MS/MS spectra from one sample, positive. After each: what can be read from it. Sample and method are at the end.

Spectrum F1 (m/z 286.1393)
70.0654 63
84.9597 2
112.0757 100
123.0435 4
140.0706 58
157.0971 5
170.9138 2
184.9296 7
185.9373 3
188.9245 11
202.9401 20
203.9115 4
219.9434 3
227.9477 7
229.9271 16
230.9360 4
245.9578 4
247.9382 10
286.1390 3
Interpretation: Best ion formula, uncertain: C12H20N3O5+. This ion alone may not settle the call. (p = 0.58). Elutes at 5.9 min.
Annotated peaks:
- 70.0654 = C4H8N+
- 112.0757 = C6H10NO+ (loss of C6H10N2O4)
- 140.0706 = C7H10NO2+ (loss of C5H10N2O3)
- 157.0971 = C7H13N2O2+ (loss of C5H7NO3)
- 286.1390 = C12H20N3O5+ (precursor)

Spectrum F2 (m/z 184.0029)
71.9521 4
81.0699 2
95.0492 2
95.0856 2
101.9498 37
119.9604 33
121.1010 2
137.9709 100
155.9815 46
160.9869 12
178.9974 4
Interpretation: Likely inorganic or metal-containing ion. (p = 0.80). Elutes at 8.9 min.

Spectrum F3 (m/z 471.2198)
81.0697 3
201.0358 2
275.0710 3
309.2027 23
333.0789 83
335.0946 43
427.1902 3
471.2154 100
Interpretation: Not annotated. Elutes at 9.1 min.

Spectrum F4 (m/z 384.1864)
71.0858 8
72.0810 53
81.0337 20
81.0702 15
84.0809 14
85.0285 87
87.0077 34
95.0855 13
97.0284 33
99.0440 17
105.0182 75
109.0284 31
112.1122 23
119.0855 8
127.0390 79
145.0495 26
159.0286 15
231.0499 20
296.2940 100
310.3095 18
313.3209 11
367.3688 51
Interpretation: The ion is C15H30NO10+. Class: Organooxygen compounds. (p = 1.00). Elutes at 9.3 min.
Annotated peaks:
- 71.0858 = C5H11+
- 81.0337 = C5H5O+
- 81.0702 = C6H9+
- 85.0285 = C4H5O2+
- 87.0077 = C3H3O3+
- 95.0855 = C7H11+
- 97.0284 = C5H5O2+
- 99.0440 = C5H7O2+
- 105.0182 = C3H5O4+
- 109.0284 = C6H5O2+
- 119.0855 = C9H11+
- 127.0390 = C6H7O3+
- 145.0495 = C6H9O4+
- 159.0286 = C6H7O5+

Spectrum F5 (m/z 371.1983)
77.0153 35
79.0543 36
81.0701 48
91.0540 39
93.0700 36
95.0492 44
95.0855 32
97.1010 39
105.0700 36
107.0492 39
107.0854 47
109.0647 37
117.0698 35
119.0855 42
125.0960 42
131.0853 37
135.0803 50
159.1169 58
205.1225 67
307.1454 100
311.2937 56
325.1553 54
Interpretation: Fragments with one fitting formula: 159.1169 C12H15+, 131.0853 C10H11+, 125.0960 C8H13O+, 119.0855 C9H11+, 117.0698 C9H9+, 109.0647 C7H9O+, 107.0854 C8H11+, 107.0492 C7H7O+, 105.0700 C8H9+, 97.1010 C7H13+, 95.0855 C7H11+, 95.0492 C6H7O+, 93.0700 C7H9+, 91.0540 C7H7+, 81.0701 C6H9+, 79.0543 C6H7+. Candidate ion formulas, none certain: C19H32O5P+ (94% of fragment height). Elutes at 11.5 min.

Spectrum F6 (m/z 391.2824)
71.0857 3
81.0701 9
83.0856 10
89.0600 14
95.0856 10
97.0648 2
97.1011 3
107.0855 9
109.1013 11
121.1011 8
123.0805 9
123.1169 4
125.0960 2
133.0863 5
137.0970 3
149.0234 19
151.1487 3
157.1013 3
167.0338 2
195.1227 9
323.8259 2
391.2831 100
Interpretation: Best ion formula, uncertain: C22H40NaO4+. This ion alone may not settle the call. (p = 0.68). Elutes at 14.2 min.
Annotated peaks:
- 71.0857 = C5H11+
- 81.0701 = C6H9+
- 83.0856 = C6H11+
- 95.0856 = C7H11+
- 97.0648 = C6H9O+
- 97.1011 = C7H13+
- 107.0855 = C8H11+
- 109.1013 = C8H13+
- 121.1011 = C9H13+
- 123.0805 = C8H11O+
- 123.1169 = C9H15+
- 125.0960 = C8H13O+
- 137.0970 = C9H13O+
- 151.1487 = C11H19+
- 157.1013 = C12H13+
- 391.2831 = C22H40NaO4+ (precursor)

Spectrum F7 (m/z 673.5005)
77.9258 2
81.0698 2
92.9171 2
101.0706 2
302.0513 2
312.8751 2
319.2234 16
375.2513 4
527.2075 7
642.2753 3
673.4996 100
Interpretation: Fragments with one fitting formula: 101.0706 C4H9N2O+, 81.0698 C6H9+. Elutes at 15.3 min.

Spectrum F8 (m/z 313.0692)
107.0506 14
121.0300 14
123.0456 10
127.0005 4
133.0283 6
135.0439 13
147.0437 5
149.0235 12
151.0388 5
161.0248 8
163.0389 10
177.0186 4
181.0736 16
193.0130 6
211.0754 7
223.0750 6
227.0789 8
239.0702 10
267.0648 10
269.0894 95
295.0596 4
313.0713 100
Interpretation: Best ion formula, uncertain: C17H13O6+. Elutes at 15.6 min.

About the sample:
Species: Solanum lycopersicum
Mass spectrometer: Q Exactive
Preparation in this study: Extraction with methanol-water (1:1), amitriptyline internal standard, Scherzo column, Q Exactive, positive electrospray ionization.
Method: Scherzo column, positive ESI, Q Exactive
Time: 1 days post planting
Material: Seedling
Extract: methanol-water (1:1)
Project: Tomato Endophyte Positive Mode
MassIVE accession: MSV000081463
